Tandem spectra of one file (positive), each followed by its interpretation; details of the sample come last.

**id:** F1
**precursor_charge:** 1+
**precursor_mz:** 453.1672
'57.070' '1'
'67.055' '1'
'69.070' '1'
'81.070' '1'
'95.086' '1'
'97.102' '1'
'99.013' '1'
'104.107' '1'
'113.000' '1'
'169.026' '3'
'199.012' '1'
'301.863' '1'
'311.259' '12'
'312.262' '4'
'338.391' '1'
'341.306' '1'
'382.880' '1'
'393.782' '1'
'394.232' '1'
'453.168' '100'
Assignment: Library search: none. No formula scored well. By mass alone: 104.107 C5H14NO+, 97.102 C7H13+, 95.086 C7H11+, 81.070 C6H9+, 69.070 C5H9+, 67.055 C5H7+, 57.070 C4H9+. Retention 4.8 min.

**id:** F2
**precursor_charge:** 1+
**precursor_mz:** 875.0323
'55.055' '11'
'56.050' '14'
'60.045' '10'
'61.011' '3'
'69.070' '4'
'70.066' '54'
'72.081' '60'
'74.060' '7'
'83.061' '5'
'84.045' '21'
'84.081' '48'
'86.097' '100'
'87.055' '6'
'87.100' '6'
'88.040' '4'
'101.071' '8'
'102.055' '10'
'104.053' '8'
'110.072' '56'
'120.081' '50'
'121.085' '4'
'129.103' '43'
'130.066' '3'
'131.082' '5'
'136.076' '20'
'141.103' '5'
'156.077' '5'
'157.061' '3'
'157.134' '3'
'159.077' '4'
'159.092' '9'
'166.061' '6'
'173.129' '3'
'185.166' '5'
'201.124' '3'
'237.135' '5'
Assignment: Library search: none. No formula scored well. By mass alone: 159.092 C10H11N2+, 141.103 C7H13N2O+, 136.076 C8H10NO+, 131.082 C5H11N2O2+, 129.103 C6H13N2O+, 120.081 C8H10N+, 110.072 C5H8N3+, 102.055 C4H8NO2+, 101.071 C4H9N2O+, 87.055 C3H7N2O+, 86.097 C5H12N+, 84.081 C5H10N+, 84.045 C4H6NO+, 74.060 C3H8NO+, 72.081 C4H10N+, 70.066 C4H8N+, 60.045 C2H6NO+, 56.050 C3H6N+, 55.055 C4H7+. Retention 4.7 min.

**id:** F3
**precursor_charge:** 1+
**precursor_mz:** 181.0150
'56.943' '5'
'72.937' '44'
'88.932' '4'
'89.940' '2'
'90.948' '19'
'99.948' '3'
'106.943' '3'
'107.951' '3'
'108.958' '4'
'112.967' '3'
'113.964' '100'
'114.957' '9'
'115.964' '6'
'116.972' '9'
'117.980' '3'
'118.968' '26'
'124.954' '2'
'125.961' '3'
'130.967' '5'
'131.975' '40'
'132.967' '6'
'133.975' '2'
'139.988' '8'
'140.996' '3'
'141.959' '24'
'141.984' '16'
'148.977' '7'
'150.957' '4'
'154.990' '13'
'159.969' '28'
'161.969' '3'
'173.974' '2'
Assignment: Likely inorganic or metal-containing ion. Estimated probability 0.80. Retention 5.0 min.

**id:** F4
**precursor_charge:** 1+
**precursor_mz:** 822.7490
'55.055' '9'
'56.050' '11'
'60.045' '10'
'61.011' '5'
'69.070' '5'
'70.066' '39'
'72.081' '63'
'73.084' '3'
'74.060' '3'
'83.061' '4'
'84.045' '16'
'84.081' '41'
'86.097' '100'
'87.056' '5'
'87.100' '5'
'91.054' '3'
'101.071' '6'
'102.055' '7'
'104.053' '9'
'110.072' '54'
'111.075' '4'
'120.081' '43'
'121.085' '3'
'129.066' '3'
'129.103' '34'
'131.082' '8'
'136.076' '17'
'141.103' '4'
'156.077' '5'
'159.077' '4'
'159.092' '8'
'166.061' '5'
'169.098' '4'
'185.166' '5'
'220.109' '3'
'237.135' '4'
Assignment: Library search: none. No formula scored well. By mass alone: 159.092 C10H11N2+, 156.077 C6H10N3O2+, 136.076 C8H10NO+, 131.082 C5H11N2O2+, 129.103 C6H13N2O+, 120.081 C8H10N+, 110.072 C5H8N3+, 102.055 C4H8NO2+, 101.071 C4H9N2O+, 87.056 C3H7N2O+, 86.097 C5H12N+, 84.081 C5H10N+, 84.045 C4H6NO+, 72.081 C4H10N+, 70.066 C4H8N+, 60.045 C2H6NO+, 56.050 C3H6N+, 55.055 C4H7+. Retention 4.7 min.

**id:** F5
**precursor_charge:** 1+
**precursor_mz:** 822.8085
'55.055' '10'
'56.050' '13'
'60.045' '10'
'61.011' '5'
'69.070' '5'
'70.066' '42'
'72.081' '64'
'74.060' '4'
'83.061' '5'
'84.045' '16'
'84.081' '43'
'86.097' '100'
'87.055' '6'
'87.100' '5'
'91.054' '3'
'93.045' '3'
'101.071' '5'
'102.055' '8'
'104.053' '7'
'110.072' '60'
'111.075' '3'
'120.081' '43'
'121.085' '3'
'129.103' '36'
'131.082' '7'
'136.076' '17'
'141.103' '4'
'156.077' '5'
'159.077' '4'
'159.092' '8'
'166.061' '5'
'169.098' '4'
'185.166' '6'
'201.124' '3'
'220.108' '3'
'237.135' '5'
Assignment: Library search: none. No formula scored well. By mass alone: 159.092 C10H11N2+, 136.076 C8H10NO+, 131.082 C5H11N2O2+, 129.103 C6H13N2O+, 120.081 C8H10N+, 110.072 C5H8N3+, 102.055 C4H8NO2+, 101.071 C4H9N2O+, 87.055 C3H7N2O+, 86.097 C5H12N+, 84.081 C5H10N+, 84.045 C4H6NO+, 83.061 C4H7N2+, 72.081 C4H10N+, 70.066 C4H8N+, 69.070 C5H9+, 60.045 C2H6NO+, 56.050 C3H6N+, 55.055 C4H7+. Retention 4.6 min.

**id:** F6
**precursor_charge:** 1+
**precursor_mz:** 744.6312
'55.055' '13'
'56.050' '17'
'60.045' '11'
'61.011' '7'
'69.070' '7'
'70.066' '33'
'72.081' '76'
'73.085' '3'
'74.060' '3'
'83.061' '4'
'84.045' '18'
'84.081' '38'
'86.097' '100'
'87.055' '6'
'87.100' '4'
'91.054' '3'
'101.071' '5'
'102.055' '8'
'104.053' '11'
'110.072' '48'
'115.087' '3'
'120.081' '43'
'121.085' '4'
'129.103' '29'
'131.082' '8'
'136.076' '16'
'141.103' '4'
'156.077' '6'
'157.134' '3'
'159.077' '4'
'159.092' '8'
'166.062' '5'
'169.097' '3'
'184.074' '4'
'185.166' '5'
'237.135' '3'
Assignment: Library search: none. No formula scored well. By mass alone: 159.092 C10H11N2+, 156.077 C6H10N3O2+, 136.076 C8H10NO+, 131.082 C5H11N2O2+, 129.103 C6H13N2O+, 120.081 C8H10N+, 110.072 C5H8N3+, 102.055 C4H8NO2+, 101.071 C4H9N2O+, 87.055 C3H7N2O+, 86.097 C5H12N+, 84.081 C5H10N+, 84.045 C4H6NO+, 72.081 C4H10N+, 70.066 C4H8N+, 69.070 C5H9+, 60.045 C2H6NO+, 56.050 C3H6N+, 55.055 C4H7+. Retention 4.6 min.

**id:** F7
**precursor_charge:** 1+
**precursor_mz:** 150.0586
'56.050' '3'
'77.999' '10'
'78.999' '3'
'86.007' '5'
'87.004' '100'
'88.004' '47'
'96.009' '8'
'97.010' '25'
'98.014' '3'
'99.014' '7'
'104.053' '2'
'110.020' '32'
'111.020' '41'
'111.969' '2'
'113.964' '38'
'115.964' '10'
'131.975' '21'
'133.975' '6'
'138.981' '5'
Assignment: Composition C5H12NO2S+; not identified further. Some main peaks are unassigned, so the spectrum may be mixed. Retention 4.8 min.

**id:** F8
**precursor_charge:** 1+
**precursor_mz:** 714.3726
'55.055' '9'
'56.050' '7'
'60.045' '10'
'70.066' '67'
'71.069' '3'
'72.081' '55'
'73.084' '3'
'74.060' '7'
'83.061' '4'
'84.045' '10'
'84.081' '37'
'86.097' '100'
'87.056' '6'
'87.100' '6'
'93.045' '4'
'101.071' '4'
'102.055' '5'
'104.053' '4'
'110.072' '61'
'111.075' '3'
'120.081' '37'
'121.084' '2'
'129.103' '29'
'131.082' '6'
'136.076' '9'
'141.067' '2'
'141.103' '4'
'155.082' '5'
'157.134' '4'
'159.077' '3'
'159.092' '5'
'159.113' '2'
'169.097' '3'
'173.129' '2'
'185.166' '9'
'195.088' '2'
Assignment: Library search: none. No formula scored well. By mass alone: 136.076 C8H10NO+, 131.082 C5H11N2O2+, 129.103 C6H13N2O+, 120.081 C8H10N+, 110.072 C5H8N3+, 87.056 C3H7N2O+, 86.097 C5H12N+, 84.081 C5H10N+, 84.045 C4H6NO+, 74.060 C3H8NO+, 72.081 C4H10N+, 70.066 C4H8N+, 60.045 C2H6NO+, 56.050 C3H6N+, 55.055 C4H7+. Retention 4.6 min.

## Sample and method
Organism or sample type: Mus musculus
Mass spectrometer: Q Exactive
Study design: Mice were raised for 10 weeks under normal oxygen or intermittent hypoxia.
Material: aorta
Data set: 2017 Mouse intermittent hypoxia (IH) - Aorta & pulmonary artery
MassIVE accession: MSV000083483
